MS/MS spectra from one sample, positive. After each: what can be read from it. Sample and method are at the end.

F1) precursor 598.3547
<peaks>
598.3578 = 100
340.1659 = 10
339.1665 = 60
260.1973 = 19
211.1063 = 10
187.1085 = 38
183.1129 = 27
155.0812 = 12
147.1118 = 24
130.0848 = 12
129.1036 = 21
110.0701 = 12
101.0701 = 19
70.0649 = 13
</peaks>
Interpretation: Low-mass fragments fit 155.0812 C7H11N2O2+, 147.1118 C6H15N2O2+, 101.0701 C4H9N2O+, 70.0649 C4H8N+. Possible markers: 70.0649 (proline immonium). No confident formula. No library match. Retention 2.9 min.

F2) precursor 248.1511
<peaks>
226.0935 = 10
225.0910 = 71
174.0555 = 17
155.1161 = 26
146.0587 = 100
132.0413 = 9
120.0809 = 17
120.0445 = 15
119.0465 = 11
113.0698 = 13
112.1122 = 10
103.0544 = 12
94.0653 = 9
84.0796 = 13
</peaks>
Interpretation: Low-mass fragments fit 112.1122 C7H14N+. No confident formula. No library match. Retention 3.0 min.

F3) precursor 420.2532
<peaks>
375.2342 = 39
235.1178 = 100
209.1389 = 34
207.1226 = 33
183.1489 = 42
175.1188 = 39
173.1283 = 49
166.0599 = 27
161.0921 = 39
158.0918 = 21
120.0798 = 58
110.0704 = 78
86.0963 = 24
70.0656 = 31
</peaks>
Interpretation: Low-mass fragments fit 173.1283 C8H17N2O2+, 161.0921 C6H13N2O3+, 158.0918 C6H12N3O2+, 120.0798 C8H10N+, 110.0704 C5H8N3+, 86.0963 C5H12N+. Possible markers: 120.0798 (phenylalanine immonium), 110.0704 (histidine immonium), 86.0963 (leucine or isoleucine immonium). No confident formula. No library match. Retention 3.6 min.

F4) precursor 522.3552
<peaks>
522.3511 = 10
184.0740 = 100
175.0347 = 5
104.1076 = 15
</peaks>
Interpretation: Ion formula C26H53NO7P+; adduct and structure open. This scan alone may not settle the call. Retention 6.8 min.

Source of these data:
Organism or sample type: Acinonyx jubatus
Instrument: maXis
Preparation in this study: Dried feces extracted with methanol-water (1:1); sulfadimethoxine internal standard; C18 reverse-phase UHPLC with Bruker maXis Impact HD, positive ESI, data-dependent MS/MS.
Sample: method: C18 positive ESI maXis; material: feces; health: healthy; treatment: diet change to new meat diet; time: DAY 6
Dataset: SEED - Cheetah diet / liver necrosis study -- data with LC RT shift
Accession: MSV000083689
